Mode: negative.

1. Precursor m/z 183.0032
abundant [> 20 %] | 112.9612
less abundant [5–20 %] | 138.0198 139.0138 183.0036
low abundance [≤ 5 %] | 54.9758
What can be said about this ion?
Ion formula C9H6ClO2-; adduct and structure open. The selected precursor is its M+2 isotope peak. The spectrum may be mixed. tR 3.8 min. Energy setting: 30.

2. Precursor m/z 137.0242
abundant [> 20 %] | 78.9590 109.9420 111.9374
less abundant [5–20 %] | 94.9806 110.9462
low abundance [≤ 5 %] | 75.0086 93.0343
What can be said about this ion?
Likely formula C7H6O3 ([M-H]-, ion C7H5O3-). tR 3.8 min. Energy setting: 30.

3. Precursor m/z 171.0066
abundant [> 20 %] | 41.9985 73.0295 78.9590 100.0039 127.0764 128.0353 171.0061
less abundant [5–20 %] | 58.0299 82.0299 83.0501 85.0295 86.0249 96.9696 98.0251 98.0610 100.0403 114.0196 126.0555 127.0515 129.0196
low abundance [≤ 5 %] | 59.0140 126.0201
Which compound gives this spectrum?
Likely formula C3H9O6P ([M-H]-, ion C3H8O6P-). The spectrum may be mixed. tR 3.8 min. Energy setting: 30.

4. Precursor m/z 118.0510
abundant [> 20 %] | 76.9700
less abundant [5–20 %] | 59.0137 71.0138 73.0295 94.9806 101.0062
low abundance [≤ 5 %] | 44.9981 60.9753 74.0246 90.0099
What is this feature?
Best ion formula, uncertain: C4H8NO3-. Some main peaks are unassigned, so the spectrum may be mixed. tR 3.8 min. Energy setting: 30.

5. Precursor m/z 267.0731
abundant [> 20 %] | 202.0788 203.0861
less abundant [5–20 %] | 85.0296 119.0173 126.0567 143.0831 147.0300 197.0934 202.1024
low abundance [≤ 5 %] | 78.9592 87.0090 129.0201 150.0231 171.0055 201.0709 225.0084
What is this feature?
By mass alone: 147.0300 C5H7O5-, 85.0296 C4H5O2-. tR 3.8 min. Energy setting: 30.

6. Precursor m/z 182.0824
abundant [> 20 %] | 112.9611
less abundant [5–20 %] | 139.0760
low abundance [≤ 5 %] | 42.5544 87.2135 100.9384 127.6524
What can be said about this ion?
Best ion formula, uncertain: C9H12NO3-. Some main peaks are unassigned, so the spectrum may be mixed. tR 3.8 min. Energy setting: 30.

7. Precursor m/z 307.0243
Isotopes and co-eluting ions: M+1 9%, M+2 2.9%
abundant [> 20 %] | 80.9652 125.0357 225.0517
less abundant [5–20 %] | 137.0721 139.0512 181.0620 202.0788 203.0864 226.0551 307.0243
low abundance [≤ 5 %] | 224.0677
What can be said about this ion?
Formula candidates: C9H11N2O8S- (score 0.63, explains 74%). The first would be C9H12N2O8S as [M-H]-. Under C9H11N2O8S-: assigned ions: 225.0517 C9H9N2O5-, 181.0620 C8H9N2O3-, 139.0512 C6H7N2O2-, 137.0721 C7H9N2O-, 125.0357 C5H5N2O2-, 80.9652 HO3S-. tR 3.8 min. Energy setting: 30.

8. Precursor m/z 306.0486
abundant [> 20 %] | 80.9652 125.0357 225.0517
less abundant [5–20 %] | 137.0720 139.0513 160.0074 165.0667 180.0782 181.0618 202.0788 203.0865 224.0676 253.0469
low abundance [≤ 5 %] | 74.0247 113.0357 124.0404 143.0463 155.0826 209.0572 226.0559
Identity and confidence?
Best ion formula, uncertain: C10H13N2O7S-. The selected precursor is its M+1 isotope peak. The spectrum may be mixed. tR 3.8 min. Energy setting: 30.

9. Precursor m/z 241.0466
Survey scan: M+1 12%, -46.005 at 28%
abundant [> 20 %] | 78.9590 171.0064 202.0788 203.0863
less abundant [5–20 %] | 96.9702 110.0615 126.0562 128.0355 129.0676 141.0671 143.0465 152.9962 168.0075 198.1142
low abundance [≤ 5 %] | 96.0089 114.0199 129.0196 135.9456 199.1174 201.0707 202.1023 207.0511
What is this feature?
By mass alone: 143.0465 C5H7N2O3-, 128.0355 C5H6NO3-, 126.0562 C6H8NO2-, 110.0615 C6H8NO-. tR 3.8 min. Energy setting: 30.

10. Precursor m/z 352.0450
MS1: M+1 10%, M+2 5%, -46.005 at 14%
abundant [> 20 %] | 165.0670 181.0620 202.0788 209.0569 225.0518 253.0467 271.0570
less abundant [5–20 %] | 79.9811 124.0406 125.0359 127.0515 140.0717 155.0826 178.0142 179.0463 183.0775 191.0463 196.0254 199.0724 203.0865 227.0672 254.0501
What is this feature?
Formula candidates: C10H14N3O9S- (score 0.79, explains 88%). Under C10H14N3O9S-: main product ions: 271.0570 C10H11N2O7-, 253.0467 C10H9N2O6-, 227.0672 C9H11N2O5-, 225.0518 C9H9N2O5-, 209.0569 C9H9N2O4-, 199.0724 C8H11N2O4-, 196.0254 C8H6NO5-, 191.0463 C9H7N2O3-, 183.0775 C8H11N2O3-, 181.0620 C8H9N2O3-, 179.0463 C8H7N2O3-, 165.0670 C8H9N2O2-, 155.0826 C7H11N2O2-, 140.0717 C7H10NO2-, 127.0515 C5H7N2O2-, 125.0359 C5H5N2O2-, 124.0406 C6H6NO2-. tR 3.8 min. Energy setting: 30.

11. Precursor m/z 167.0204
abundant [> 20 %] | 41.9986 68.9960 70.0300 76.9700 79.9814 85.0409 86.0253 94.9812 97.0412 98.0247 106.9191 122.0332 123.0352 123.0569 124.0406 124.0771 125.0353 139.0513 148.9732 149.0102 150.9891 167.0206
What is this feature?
Losses from the precursor: H2O to 149.0102. By mass alone: 98.0247 C4H4NO2-. The spectrum may be mixed. tR 3.9 min. Energy setting: 30.

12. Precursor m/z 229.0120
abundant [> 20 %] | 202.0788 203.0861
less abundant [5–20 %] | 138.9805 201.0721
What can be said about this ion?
Best ion formula, uncertain: C5H10O8P-. Some main peaks are unassigned, so the spectrum may be mixed. tR 3.9 min. Energy setting: 30.

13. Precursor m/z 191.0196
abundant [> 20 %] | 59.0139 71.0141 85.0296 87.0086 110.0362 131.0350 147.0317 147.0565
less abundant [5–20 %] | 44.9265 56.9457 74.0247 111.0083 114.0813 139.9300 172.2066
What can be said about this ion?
Ion formula C6H7O7-; adduct and structure open. tR 3.9 min. Energy setting: 30.

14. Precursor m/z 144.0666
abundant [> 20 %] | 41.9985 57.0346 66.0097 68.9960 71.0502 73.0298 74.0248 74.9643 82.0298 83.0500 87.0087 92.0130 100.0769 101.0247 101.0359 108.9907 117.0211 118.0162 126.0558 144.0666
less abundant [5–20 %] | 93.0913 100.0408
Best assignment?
Likely formula C6H11NO3 ([M-H]-, ion C6H10NO3-). tR 4.0 min. Energy setting: 30.
Peak formulas, by exact mass: m/z 144.0666 C6H10NO3- (precursor) | m/z 126.0558 C6H8NO2- | m/z 101.0247 C4H5O3- | m/z 100.0769 C5H10NO- | m/z 100.0408 C4H6NO2- | m/z 87.0087 C3H3O3- | m/z 83.0500 C5H7O- | m/z 82.0298 C4H4NO- | m/z 74.0248 C2H4NO2- | m/z 73.0298 C3H5O2- | m/z 71.0502 C4H7O- | m/z 57.0346 C3H5O- | m/z 41.9985 CNO-
Chance of each structure for C6H11NO3 [M-H]-: Allysine, NC(CCCC=O)C(=O)O: 15% | 3-amino-2-methyl-4-oxopentanoic acid, CC(=O)C(N)C(C)C(=O)O: 8% | 5-oxo-norleucine, CC(=O)CCC(N)C(=O)O: 6% | 5-amino-4-oxohexanoic acid, CC(N)C(=O)CCC(=O)O: 3% | something else: 68%

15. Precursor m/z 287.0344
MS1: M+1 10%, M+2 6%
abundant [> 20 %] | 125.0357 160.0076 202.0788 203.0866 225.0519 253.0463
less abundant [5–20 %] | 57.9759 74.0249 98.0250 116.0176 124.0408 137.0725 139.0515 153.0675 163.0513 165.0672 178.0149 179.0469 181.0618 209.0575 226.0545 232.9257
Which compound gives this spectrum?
Likely formula C10H12N2O6S ([M-H]-, ion C10H11N2O6S-). tR 4.0 min. Energy setting: 30.
Peak formulas, by exact mass: m/z 253.0463 C10H9N2O6- | m/z 225.0519 C9H9N2O5- | m/z 209.0575 C9H9N2O4- | m/z 181.0618 C8H9N2O3- | m/z 179.0469 C8H7N2O3- | m/z 165.0672 C8H9N2O2- | m/z 163.0513 C8H7N2O2- | m/z 160.0076 C5H6NO3S- | m/z 153.0675 C7H9N2O2- | m/z 139.0515 C6H7N2O2- | m/z 137.0725 C7H9N2O- | m/z 125.0357 C5H5N2O2- | m/z 124.0408 C6H6NO2- | m/z 116.0176 C4H6NOS- | m/z 98.0250 C4H4NO2- | m/z 74.0249 C2H4NO2- | m/z 57.9759 CNS-

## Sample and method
Instrument: Thermo Orbitrap Exploris 120
Run type: pooled QC
This injection: chromatography: HILIC; ACQUITY UPLC BEH Amide (150 x 2.1 mm, 1.7 μm); material: Tumor cells
Data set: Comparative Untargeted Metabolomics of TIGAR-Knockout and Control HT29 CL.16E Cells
